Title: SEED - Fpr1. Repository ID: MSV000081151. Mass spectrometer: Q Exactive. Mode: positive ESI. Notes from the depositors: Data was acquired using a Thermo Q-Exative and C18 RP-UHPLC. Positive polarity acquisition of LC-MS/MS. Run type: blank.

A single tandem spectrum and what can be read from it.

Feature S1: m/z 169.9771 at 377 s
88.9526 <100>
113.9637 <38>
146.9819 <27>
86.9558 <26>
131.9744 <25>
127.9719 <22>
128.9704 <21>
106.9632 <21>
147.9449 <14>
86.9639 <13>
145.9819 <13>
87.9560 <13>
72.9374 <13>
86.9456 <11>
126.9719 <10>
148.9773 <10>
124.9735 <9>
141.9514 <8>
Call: Likely inorganic or metal-containing ion. Confidence 0.80.
